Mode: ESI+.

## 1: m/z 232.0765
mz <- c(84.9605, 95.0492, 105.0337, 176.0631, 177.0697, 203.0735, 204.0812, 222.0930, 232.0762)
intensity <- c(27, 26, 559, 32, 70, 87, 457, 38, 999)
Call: Likely 2-Cyano-3,3-diphenylacrylic acid, N#CC(C(=O)O)=C(c1ccccc1)c1ccccc1 (C16H11NO2, [M+H-H2O]+). Class: Benzene and substituted derivatives. Eluted at 3.3 min.
Possible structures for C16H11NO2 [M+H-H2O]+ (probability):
  2-Cyano-3,3-diphenylacrylic acid, N#CC(C(=O)O)=C(c1ccccc1)c1ccccc1, p=80%
  not listed, p=20%
Peaks:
  m/z 232.0762 C16H10NO+ (precursor)
  m/z 204.0812 C15H10N+ (CO lost)
  m/z 203.0735 C15H9N+•
  m/z 177.0697 C14H9+ (C2HNO lost)
  m/z 105.0337 C7H5O+

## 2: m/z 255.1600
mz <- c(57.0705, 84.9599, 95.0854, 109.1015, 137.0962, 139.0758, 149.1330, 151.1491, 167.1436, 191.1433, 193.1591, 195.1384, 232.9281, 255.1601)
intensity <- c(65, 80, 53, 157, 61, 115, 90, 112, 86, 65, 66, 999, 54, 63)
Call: C14H23O4+; most likely C14H22O4 as [M+H]+. No structure assigned. Eluted at 3.4 min.
Peaks:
  m/z 255.1601 C14H23O4+ (precursor)
  m/z 195.1384 C12H19O2+ (C2H4O2 lost)
  m/z 193.1591 C13H21O+ (CH2O3 lost)
  m/z 191.1433 C13H19O+ (CH2O2 + H2O lost)
  m/z 167.1436 C11H19O+ (C3H4O3 lost)
  m/z 151.1491 C11H19+
  m/z 149.1330 C11H17+
  m/z 139.0758 C8H11O2+
  m/z 137.0962 C9H13O+
  m/z 109.1015 C8H13+
  m/z 95.0854 C7H11+
  m/z 57.0705 C4H9+

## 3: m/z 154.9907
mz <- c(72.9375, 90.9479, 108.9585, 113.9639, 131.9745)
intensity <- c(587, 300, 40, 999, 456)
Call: Likely inorganic or metal-containing ion. Eluted at 3.4 min.

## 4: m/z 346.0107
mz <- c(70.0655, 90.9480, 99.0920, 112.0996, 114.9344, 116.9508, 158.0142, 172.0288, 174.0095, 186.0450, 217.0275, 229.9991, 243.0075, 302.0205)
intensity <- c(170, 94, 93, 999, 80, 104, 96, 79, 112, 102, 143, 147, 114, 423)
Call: Neutral losses: CO2 to 302.0205. Low-mass fragments fit 99.0920 C5H11N2+, 70.0655 C4H8N+. Often a marker: 70.0655 (proline immonium); isomers are possible. Formula candidates: C9H13KN3O7S+ (71% of fragment height). Eluted at 3.4 min.

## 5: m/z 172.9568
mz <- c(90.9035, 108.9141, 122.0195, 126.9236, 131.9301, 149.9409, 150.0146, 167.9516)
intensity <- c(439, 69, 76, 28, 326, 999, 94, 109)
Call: Likely inorganic or metal-containing ion. Eluted at 3.7 min.

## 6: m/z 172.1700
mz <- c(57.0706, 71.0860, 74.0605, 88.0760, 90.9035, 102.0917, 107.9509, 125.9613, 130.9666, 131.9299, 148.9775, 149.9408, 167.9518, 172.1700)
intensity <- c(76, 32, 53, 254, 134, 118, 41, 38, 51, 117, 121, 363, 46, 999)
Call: Ion formula C10H22NO+; adduct and structure open. This scan alone may not settle the call. Eluted at 3.8 min.

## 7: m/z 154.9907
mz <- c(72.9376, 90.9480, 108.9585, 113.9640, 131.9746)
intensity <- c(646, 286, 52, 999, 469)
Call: Likely inorganic or metal-containing ion. Eluted at 3.8 min.

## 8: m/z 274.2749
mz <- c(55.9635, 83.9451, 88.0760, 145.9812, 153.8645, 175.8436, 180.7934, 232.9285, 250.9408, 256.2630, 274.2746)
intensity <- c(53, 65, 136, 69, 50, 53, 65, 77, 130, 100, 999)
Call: Ion formula C16H36NO2+; adduct and structure open. Eluted at 3.9 min.

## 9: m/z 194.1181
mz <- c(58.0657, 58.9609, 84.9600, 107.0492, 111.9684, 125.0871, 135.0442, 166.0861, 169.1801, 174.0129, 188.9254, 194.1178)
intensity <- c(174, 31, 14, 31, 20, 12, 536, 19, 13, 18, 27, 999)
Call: Tentatively (4-carboxyphenyl)methyl-trimethylazanium, C[N+](C)(C)Cc1ccc(C(=O)O)cc1 (C11H16NO2, [M]+). Eluted at 4.0 min.
Possible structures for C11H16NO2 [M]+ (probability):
  (4-carboxyphenyl)methyl-trimethylazanium, C[N+](C)(C)Cc1ccc(C(=O)O)cc1, p=57%
  (3-carboxyphenyl)methyl-trimethylazanium, C[N+](C)(C)Cc1cccc(C(=O)O)c1, p=6%
  not listed, p=37%
Peaks:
  m/z 194.1178 C11H16NO2+ (precursor)
  m/z 135.0442 C8H7O2+ (C3H9N lost)
  m/z 107.0492 C7H7O+ (C4H9NO lost)
  m/z 58.0657 C3H8N+

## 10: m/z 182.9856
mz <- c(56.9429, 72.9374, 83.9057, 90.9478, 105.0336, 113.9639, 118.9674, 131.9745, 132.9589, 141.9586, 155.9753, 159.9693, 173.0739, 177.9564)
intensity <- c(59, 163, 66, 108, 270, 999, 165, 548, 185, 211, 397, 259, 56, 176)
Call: Likely inorganic or metal-containing ion. Eluted at 4.1 min.

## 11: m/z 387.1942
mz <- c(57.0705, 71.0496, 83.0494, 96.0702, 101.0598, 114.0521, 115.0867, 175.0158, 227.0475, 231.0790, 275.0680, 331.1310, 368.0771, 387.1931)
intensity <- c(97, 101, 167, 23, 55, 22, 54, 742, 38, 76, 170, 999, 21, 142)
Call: Ion formula probably C21H27N2O5+. Eluted at 4.3 min.
Peaks:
  m/z 387.1931 C21H27N2O5+ (precursor)
  m/z 331.1310 C17H19N2O5+ (C4H8 lost)
  m/z 275.0680 C13H11N2O5+
  m/z 115.0867 C5H11N2O+
  m/z 101.0598 C5H9O2+
  m/z 83.0494 C5H7O+
  m/z 71.0496 C4H7O+
  m/z 57.0705 C4H9+

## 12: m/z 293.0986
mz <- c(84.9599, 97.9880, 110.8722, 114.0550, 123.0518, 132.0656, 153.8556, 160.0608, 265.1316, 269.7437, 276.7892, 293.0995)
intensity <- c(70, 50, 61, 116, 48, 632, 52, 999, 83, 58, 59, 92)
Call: Tentatively EDTA, O=C(O)CN(CCN(CC(=O)O)CC(=O)O)CC(=O)O (C10H16N2O8, [M+H]+). Class: Carboxylic acids and derivatives. Eluted at 4.3 min.
Possible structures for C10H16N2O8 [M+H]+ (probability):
  EDTA, O=C(O)CN(CCN(CC(=O)O)CC(=O)O)CC(=O)O, p=62%
  not listed, p=38%
Peaks:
  m/z 293.0995 C10H17N2O8+ (precursor)
  m/z 160.0608 C6H10NO4+
  m/z 132.0656 C5H10NO3+
  m/z 114.0550 C5H8NO2+
  m/z 97.9880 C3NO3+

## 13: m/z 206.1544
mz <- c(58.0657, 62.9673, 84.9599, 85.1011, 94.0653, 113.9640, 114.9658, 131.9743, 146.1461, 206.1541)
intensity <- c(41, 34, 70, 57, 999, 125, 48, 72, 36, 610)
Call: C13H20NO+; most likely C13H19NO as [M+H]+. No structure assigned. Eluted at 4.4 min.
Peaks:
  m/z 206.1541 C13H20NO+ (precursor)
  m/z 94.0653 C6H8N+
  m/z 85.1011 C6H13+
  m/z 58.0657 C3H8N+

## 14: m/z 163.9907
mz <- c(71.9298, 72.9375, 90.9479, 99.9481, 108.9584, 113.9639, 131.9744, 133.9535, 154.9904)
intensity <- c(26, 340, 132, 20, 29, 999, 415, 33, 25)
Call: Likely inorganic or metal-containing ion. Eluted at 4.4 min.

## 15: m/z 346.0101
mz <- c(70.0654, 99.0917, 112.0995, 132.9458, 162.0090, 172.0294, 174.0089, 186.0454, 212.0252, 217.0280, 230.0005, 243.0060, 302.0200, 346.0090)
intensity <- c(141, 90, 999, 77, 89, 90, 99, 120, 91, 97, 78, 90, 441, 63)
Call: Neutral losses: CO2 to 302.0200. Low-mass fragments fit 99.0917 C5H11N2+, 70.0654 C4H8N+. Eluted at 4.5 min.

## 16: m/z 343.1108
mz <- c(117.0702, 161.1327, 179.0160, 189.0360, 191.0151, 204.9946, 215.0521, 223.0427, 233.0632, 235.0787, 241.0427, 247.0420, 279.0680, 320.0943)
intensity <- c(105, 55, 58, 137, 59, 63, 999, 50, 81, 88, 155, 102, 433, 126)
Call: Low-mass fragments fit 161.1327 C12H17+, 117.0702 C9H9+. Eluted at 4.5 min.

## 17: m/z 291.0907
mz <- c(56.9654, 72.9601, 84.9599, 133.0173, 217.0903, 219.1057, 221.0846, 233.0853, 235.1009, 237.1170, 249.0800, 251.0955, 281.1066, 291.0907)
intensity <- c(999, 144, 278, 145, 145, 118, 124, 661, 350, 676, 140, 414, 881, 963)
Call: Reads as calcium adduct ion (CaC14H19O4+). Eluted at 4.5 min.

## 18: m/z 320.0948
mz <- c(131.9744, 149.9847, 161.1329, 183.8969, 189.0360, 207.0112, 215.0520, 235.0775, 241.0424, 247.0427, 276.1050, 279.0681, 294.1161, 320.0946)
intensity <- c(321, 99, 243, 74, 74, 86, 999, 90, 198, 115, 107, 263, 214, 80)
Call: Neutral losses: CO2 to 276.1050. Low-mass fragments fit 161.1329 C12H17+. Eluted at 4.5 min.

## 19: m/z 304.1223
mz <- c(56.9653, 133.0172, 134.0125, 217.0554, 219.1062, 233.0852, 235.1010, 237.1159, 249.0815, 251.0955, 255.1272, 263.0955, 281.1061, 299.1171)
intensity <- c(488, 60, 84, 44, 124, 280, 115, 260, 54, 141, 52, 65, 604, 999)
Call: Reads as calcium adduct ion (CaC15H22NO3+). Eluted at 4.5 min.

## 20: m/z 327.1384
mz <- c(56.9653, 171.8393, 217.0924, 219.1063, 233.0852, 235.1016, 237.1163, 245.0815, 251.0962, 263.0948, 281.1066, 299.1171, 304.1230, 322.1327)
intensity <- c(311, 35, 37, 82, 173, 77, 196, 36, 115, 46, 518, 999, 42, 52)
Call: Reads as calcium adduct ion (CaC17H23N2O2+). Eluted at 4.5 min.

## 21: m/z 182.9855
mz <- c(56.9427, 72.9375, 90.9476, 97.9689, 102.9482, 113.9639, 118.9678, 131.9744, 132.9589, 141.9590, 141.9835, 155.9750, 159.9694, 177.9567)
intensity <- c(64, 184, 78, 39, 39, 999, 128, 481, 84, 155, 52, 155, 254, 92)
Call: Likely inorganic or metal-containing ion. Eluted at 4.6 min.

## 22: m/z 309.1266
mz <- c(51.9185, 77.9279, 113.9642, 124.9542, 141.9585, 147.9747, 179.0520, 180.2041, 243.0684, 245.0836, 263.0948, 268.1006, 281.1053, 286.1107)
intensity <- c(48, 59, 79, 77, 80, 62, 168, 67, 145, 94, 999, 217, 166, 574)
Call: Reads as iron adduct ion (FeC14H25N2O2+). Eluted at 4.8 min.

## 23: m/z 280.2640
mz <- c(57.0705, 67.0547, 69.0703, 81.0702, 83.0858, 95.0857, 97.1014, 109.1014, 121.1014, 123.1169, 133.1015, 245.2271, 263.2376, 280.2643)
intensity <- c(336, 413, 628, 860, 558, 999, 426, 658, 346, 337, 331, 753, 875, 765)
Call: Tentatively the lipid FA 18:2 amide (C18H33NO, [M+H]+). Eluted at 4.8 min.
Peaks:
  m/z 280.2643 C18H34NO+ (precursor)
  m/z 263.2376 C18H31O+ (NH3 lost)
  m/z 245.2271 C18H29+ (H2O + NH3 lost)
  m/z 133.1015 C10H13+
  m/z 123.1169 C9H15+
  m/z 121.1014 C9H13+
  m/z 109.1014 C8H13+
  m/z 97.1014 C7H13+
  m/z 95.0857 C7H11+
  m/z 83.0858 C6H11+
  m/z 81.0702 C6H9+
  m/z 69.0703 C5H9+
  m/z 67.0547 C5H7+
  m/z 57.0705 C4H9+

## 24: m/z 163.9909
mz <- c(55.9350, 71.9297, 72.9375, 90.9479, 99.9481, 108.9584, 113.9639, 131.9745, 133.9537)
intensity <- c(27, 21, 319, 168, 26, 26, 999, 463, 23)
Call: Likely inorganic or metal-containing ion. Eluted at 4.9 min.

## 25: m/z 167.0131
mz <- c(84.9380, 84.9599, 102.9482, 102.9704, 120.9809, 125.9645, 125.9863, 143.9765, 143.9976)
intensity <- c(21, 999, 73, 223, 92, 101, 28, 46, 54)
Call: Likely inorganic or metal-containing ion. Eluted at 5.0 min.

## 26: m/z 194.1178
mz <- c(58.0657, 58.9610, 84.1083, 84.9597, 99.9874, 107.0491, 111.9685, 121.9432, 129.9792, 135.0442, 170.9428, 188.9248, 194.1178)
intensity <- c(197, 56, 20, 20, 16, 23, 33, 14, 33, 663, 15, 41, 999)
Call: Ion formula probably C11H16NO2+. This spectrum alone may not be enough to confirm it. Eluted at 5.1 min.
Possible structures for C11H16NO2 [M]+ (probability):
  (4-carboxyphenyl)methyl-trimethylazanium, C[N+](C)(C)Cc1ccc(C(=O)O)cc1, p=41%
  (3-carboxyphenyl)methyl-trimethylazanium, C[N+](C)(C)Cc1cccc(C(=O)O)c1, p=4%
  not listed, p=55%
Peaks:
  m/z 194.1178 C11H16NO2+ (precursor)
  m/z 135.0442 C8H7O2+ (C3H9N lost)
  m/z 58.0657 C3H8N+

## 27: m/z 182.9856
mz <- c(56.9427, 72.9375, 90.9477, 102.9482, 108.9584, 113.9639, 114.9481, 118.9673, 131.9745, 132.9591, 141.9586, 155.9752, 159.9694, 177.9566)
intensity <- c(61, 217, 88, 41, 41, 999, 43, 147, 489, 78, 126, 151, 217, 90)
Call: Likely inorganic or metal-containing ion. Eluted at 5.2 min.

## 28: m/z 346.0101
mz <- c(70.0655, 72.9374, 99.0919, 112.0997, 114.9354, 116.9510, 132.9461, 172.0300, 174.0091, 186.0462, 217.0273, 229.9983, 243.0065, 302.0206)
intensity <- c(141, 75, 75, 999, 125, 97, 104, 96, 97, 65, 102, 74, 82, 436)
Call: Neutral losses: CO2 to 302.0206. Low-mass fragments fit 99.0919 C5H11N2+, 70.0655 C4H8N+. Eluted at 5.2 min.

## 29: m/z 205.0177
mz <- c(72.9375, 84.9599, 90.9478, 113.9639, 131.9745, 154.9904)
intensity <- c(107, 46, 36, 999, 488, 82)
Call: Likely inorganic or metal-containing ion. Eluted at 5.3 min.

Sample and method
Source: Homo sapiens
Mass spectrometer: Q Exactive
Study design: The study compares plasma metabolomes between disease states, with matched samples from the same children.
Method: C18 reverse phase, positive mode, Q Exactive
Clinical group: other illness (unspecified)
Material: blood plasma
Extract: methanol-water 4:1
Data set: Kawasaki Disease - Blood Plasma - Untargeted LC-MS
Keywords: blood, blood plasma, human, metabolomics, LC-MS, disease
